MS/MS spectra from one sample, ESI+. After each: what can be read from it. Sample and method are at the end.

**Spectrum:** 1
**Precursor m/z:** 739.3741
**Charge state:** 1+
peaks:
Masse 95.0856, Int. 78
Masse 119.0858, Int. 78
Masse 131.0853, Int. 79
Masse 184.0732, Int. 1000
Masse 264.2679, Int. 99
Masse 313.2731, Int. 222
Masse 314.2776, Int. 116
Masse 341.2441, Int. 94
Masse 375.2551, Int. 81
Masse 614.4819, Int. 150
Low-mass fragments fit 131.0853 C10H11+, 119.0858 C9H11+, 95.0856 C7H11+. Formula: undetermined. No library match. tR 40.3 min.

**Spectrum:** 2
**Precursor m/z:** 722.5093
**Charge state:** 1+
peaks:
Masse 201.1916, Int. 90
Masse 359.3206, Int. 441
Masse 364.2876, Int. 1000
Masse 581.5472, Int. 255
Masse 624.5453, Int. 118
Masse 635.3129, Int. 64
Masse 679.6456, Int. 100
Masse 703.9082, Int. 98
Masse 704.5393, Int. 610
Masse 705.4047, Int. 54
The ion is C41H73NO7P+. This scan alone may not settle the call. tR 40.4 min.

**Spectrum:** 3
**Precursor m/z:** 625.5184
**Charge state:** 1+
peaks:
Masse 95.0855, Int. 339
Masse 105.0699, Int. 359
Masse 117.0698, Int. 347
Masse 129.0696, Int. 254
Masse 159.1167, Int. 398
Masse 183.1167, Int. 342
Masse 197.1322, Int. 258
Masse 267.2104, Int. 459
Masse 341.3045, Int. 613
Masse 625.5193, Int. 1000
Likely formula C41H70O5 ([M+H-H2O]+, ion C41H69O4+). Likely class: Glycerolipids. tR 40.8 min.
Peak formulas, by exact mass: 95.0855 = C7H11+ | 105.0699 = C8H9+ | 117.0698 = C9H9+ | 129.0696 = C10H9+ | 159.1167 = C12H15+ | 183.1167 = C14H15+ | 197.1322 = C15H17+ | 267.2104 = C20H27+ | 341.3045 = C21H41O3+ | 625.5193 = precursor

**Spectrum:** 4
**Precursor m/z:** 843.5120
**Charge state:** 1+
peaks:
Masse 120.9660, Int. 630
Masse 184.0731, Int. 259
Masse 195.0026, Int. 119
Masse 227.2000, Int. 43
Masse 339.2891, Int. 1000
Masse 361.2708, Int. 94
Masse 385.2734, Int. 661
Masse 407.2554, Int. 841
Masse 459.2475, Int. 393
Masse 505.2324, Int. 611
Ion formula probably C46H77NaO10P+. tR 41.2 min.
Peak formulas, by exact mass: 184.0731 = C9H12O4+• | 195.0026 = C3H9NaO6P+ | 227.2000 = C14H27O2+ | 339.2891 = C21H39O3+ | 361.2708 = C21H38NaO3+ | 385.2734 = C25H37O3+ | 459.2475 = C21H41NaO7P+

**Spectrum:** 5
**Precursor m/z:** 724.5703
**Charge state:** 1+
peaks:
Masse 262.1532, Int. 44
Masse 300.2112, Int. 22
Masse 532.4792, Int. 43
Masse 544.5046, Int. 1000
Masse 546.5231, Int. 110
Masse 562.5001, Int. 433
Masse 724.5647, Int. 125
Tentatively the lipid HexCer 36:3;O2 (C42H77NO8, [M+H]+). tR 41.2 min.
Peak formulas, by exact mass: 546.5231 = C36H68NO2+ (loss of C6H10O6) | 562.5001 = C39H64NO+ (loss of C3H14O7) | 724.5647 = precursor

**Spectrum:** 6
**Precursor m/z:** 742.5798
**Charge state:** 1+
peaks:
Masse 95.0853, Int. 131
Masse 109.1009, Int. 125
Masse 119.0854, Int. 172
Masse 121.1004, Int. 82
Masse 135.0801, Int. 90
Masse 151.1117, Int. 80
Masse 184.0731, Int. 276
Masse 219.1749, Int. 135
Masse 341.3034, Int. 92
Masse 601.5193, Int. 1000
Ion formula probably C42H80NO9+. Another ion of the same compound would help confirm this. tR 41.2 min.
Peak formulas, by exact mass: 95.0853 = C7H11+ | 109.1009 = C8H13+ | 119.0854 = C9H11+ | 121.1004 = C9H13+ | 135.0801 = C9H11O+ | 151.1117 = C10H15O+ | 184.0731 = C9H12O4+• | 219.1749 = C15H23O+ | 341.3034 = C21H41O3+ | 601.5193 = C39H69O4+ (loss of C3H11NO5)

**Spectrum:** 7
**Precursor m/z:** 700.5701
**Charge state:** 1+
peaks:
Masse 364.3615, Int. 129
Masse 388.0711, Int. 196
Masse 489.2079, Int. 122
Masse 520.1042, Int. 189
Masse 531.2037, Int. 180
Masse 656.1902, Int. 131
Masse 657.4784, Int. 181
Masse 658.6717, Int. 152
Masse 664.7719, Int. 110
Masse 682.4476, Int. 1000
Ion formula probably C40H78NO8+. Much of the strong signal is not assigned to this ion. tR 41.4 min.

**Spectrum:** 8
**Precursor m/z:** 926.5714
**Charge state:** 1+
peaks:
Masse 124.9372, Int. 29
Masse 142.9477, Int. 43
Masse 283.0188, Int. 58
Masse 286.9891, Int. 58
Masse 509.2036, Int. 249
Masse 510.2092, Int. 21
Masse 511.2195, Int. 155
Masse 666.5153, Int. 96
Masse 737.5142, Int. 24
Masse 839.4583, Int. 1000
Ion formula probably C49H85NO13P+. Another ion of the same compound would help confirm this. tR 41.8 min.

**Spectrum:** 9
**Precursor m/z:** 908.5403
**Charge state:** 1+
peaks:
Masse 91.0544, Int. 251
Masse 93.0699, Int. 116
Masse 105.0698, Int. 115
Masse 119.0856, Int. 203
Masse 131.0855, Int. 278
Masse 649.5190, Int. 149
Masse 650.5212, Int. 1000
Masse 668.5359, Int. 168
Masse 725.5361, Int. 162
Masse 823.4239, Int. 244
Low-mass fragments fit 131.0855 C10H11+, 119.0856 C9H11+, 105.0698 C8H9+, 93.0699 C7H9+, 91.0544 C7H7+. Commonly read as 91.0544 (benzyl or tropylium), though other structures fit. Formula: undetermined. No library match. tR 41.9 min.

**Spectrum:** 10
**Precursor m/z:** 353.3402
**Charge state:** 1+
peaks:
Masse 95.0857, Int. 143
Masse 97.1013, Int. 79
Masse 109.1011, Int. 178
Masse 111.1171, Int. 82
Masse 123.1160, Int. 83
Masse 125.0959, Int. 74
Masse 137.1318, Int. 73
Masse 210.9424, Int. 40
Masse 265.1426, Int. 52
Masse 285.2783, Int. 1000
Likely formula C23H44O2 ([M+H]+, ion C23H45O2+). tR 42.2 min.
Peak formulas, by exact mass: 95.0857 = C7H11+ | 97.1013 = C7H13+ | 109.1011 = C8H13+ | 111.1171 = C8H15+ | 123.1160 = C9H15+ | 125.0959 = C8H13O+ | 137.1318 = C10H17+ | 285.2783 = C18H37O2+ (loss of C5H8)

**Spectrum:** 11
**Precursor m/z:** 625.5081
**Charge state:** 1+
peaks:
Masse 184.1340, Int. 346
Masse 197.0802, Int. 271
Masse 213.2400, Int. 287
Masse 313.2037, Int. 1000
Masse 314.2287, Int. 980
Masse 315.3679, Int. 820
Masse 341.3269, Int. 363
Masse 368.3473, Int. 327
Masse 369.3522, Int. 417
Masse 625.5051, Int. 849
Ion formula probably C41H67O4+. What was isolated is the M+2 isotope of that ion. tR 42.4 min.

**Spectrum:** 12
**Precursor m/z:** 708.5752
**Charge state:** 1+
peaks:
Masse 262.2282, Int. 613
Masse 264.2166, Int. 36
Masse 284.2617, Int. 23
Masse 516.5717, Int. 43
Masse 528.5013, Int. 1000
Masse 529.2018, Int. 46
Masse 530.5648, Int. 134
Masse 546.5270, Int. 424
Ion formula probably C42H78NO7+. tR 42.9 min.
Peak formulas, by exact mass: 262.2282 = C18H30O+• | 530.5648 = C37H72N+ (loss of C5H6O7) | 546.5270 = C36H68NO2+ (loss of C6H10O5)

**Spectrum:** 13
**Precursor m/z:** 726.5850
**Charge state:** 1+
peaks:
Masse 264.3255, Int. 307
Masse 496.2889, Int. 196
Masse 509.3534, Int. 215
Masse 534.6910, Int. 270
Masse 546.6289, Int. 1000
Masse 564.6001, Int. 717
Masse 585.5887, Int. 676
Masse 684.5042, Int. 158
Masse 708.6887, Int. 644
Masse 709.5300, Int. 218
The ion is C42H80NO8+. This scan alone may not settle the call. Much of the strong signal is not assigned to this ion. tR 43.0 min.

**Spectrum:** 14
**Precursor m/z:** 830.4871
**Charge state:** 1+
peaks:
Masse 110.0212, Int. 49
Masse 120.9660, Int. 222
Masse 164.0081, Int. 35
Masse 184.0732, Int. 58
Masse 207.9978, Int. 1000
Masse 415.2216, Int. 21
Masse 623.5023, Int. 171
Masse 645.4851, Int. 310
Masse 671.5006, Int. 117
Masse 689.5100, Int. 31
Likely formula C44H74NO10P ([M+Na]+, ion C44H74NNaO10P+). Likely class: Glycerophospholipids. tR 43.0 min.
Peak formulas, by exact mass: 110.0212 = C3H5NNaO2+ | 207.9978 = C3H8NNaO6P+

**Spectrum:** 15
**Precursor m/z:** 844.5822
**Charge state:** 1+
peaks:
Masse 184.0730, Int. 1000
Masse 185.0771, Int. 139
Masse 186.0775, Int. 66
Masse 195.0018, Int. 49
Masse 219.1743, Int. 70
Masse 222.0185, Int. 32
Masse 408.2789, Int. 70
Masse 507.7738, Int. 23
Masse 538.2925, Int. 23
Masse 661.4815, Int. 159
Ion formula probably C49H83NO8P+. tR 43.1 min.
Peak formulas, by exact mass: 184.0730 = C5H15NO4P+ | 219.1743 = C15H23O+

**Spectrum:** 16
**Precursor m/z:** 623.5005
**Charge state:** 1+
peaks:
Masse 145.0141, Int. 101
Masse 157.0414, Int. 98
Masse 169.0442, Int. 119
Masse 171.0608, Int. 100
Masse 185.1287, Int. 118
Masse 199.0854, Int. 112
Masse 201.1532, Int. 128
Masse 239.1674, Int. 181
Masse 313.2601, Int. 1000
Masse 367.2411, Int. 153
The ion is C41H67O4+. This scan alone may not settle the call. Much of the strong signal is not assigned to this ion. tR 43.4 min.

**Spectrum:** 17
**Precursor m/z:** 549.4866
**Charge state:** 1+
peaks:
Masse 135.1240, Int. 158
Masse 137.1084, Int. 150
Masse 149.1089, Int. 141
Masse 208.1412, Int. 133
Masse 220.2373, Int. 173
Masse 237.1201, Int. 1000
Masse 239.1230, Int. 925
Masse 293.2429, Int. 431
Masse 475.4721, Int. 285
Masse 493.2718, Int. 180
The ion is C35H65O4+. This scan alone may not settle the call. tR 43.9 min.

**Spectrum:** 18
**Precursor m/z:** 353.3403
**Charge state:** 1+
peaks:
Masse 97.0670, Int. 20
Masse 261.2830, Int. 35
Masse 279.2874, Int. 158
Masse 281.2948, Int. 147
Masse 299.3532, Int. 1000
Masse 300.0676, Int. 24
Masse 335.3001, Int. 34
Ion formula probably C23H45O2+. This scan alone may not settle the call. Much of the strong signal is not assigned to this ion. tR 44.0 min.

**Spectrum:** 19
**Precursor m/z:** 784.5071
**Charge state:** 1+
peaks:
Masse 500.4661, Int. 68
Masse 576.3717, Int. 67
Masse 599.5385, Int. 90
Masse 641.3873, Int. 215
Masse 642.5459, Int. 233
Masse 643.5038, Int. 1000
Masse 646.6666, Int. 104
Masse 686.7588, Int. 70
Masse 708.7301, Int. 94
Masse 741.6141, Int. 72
Tentatively the lipid PS 34:1 (C40H76NO10P, [M+Na]+). tR 44.3 min.
Peak formulas, by exact mass: 500.4661 = C30H62NO4+ | 599.5385 = C38H72NaO3+ (loss of C2H4NO7P) | 642.5459 = C39H73NNaO4+ (loss of CH3O6P)

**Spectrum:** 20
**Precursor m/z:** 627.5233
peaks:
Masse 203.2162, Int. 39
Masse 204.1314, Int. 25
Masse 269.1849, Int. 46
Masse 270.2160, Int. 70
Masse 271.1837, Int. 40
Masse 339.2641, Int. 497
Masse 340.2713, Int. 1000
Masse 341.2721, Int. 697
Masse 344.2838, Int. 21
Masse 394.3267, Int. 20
Ion formula probably C41H69O4+. What was isolated is the M+2 isotope of that ion. tR 44.5 min.

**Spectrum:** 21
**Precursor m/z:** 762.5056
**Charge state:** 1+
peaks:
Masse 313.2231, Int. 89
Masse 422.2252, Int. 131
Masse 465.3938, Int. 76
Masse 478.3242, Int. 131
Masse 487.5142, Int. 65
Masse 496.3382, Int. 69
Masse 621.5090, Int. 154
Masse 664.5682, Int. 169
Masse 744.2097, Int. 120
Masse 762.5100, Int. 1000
The ion is C43H73NO8P+. This scan alone may not settle the call. tR 44.6 min.

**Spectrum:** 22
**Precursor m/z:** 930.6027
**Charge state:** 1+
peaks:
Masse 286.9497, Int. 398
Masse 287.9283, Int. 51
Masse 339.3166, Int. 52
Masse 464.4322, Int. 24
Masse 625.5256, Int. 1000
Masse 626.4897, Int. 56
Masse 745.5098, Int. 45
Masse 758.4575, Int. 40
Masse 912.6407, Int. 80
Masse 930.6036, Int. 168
Ion formula probably C49H89NO13P+. This scan alone may not settle the call. tR 44.8 min.
Peak formulas, by exact mass: 626.4897 = C36H69NO5P+ | 930.6036 = precursor

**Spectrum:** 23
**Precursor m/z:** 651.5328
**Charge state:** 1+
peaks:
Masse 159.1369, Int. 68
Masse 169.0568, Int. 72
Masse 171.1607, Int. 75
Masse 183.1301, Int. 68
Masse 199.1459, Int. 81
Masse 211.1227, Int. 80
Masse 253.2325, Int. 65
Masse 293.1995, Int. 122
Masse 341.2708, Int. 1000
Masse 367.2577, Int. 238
The ion is C43H71O4+. This scan alone may not settle the call. tR 44.9 min.

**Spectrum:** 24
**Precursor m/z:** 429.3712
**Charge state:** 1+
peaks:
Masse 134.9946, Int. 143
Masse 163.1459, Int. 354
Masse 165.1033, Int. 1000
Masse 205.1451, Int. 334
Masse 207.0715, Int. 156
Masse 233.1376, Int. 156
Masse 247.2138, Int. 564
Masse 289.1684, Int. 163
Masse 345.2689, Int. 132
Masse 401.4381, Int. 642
Ion formula probably C29H49O2+. This scan alone may not settle the call. Much of the strong signal is not assigned to this ion. tR 45.1 min.

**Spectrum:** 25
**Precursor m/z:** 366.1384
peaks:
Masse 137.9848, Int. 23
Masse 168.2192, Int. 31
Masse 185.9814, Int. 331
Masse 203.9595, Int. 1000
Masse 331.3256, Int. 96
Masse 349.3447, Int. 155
The ion is C14H24NO10+. This scan alone may not settle the call. Much of the strong signal is not assigned to this ion. tR 45.4 min.

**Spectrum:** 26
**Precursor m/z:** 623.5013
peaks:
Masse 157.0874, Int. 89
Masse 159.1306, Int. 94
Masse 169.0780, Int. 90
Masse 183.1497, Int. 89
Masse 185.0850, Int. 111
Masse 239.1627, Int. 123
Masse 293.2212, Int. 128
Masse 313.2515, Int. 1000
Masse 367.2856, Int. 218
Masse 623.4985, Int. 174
Likely formula C41H68O5 ([M+H-H2O]+, ion C41H67O4+). Likely class: Glycerolipids. This scan alone may not settle the call. tR 45.5 min.
Peak formulas, by exact mass: 313.2515 = C22H33O+ | 367.2856 = C22H39O4+ | 623.4985 = precursor

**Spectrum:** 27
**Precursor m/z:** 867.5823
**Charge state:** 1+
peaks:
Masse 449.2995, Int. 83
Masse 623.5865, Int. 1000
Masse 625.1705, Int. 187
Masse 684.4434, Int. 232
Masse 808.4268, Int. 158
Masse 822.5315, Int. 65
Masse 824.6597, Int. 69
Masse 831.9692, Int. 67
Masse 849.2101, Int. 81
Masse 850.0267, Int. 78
Probably PS 41:6, C47H80NO10P, as [M+NH4]+. This scan alone may not settle the call. tR 45.6 min.
Peak formulas, by exact mass: 449.2995 = C25H41N2O5+ | 822.5315 = C45H77NO10P+ (loss of C2H7N)

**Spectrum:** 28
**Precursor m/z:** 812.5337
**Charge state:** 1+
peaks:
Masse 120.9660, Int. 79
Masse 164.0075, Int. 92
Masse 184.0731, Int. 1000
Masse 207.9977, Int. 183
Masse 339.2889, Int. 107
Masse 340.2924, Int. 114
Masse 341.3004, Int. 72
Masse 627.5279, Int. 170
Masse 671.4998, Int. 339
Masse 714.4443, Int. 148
Tentatively the lipid PS 38:5 (C44H76NO10P, [M+H]+). What was isolated is the M+2 isotope of that ion. tR 45.9 min.

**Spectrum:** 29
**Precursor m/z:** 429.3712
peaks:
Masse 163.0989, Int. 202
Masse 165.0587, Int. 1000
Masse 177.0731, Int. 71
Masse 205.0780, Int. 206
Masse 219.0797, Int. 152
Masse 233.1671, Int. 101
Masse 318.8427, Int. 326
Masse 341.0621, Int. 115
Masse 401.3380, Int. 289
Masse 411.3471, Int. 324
The ion is C29H49O2+. This scan alone may not settle the call. Much of the strong signal is not assigned to this ion. tR 46.2 min.

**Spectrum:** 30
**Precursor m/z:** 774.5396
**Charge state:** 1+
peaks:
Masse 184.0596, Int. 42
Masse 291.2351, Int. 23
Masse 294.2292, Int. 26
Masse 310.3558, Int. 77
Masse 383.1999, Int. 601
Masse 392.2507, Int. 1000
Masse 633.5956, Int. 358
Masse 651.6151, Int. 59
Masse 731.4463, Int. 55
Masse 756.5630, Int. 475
The ion is C45H77NO7P+. Likely class: Glycerophospholipids. This scan alone may not settle the call. tR 46.4 min.
Peak formulas, by exact mass: 184.0596 = C8H10NO4+

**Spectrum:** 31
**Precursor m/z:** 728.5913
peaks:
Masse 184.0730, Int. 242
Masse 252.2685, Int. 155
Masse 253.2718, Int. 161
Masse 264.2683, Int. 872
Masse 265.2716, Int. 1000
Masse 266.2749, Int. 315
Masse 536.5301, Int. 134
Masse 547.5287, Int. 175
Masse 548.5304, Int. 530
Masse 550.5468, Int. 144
Losses from the precursor: C6H12O6 to 548.5304. Formula: undetermined. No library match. tR 46.8 min.

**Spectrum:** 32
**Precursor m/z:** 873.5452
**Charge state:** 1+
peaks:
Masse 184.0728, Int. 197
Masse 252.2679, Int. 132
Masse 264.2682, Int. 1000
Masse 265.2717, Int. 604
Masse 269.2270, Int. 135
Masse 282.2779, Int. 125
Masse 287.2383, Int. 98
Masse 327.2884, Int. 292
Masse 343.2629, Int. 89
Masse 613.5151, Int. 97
Ion formula probably C46H82O13P+. Much of the strong signal is not assigned to this ion. tR 47.2 min.

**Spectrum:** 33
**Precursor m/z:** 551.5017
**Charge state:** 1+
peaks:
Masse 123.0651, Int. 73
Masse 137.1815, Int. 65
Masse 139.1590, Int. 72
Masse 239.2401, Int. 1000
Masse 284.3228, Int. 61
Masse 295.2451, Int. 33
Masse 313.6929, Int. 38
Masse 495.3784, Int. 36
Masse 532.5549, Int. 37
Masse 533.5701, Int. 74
The ion is C35H67O4+. This scan alone may not settle the call. tR 47.5 min.

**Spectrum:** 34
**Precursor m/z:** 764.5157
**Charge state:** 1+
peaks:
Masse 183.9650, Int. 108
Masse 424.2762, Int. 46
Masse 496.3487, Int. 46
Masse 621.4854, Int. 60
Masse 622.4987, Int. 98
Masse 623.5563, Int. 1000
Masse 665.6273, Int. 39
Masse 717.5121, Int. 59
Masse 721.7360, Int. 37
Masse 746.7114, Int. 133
Ion formula probably C43H75NO8P+. This scan alone may not settle the call. tR 47.5 min.
Peak formulas, by exact mass: 183.9650 = C2H3NO7P+ | 622.4987 = C37H69NO4P+ (loss of C6H6O4)

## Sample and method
Organism: Mus musculus
MS platform: LTQ Orbitrap Velos
Preparation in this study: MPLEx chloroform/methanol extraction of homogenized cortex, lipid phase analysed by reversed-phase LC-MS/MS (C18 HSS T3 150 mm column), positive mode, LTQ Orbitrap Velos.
Run details: time: 2 days; material: brain cortex; extract: MPLEx chloroform/methanol, lipid phase; method: LC-MS/MS lipidomics, positive mode, C18 150 mm; treatment: West Nile virus E218A mutant; strain: C57BL/6J
Study: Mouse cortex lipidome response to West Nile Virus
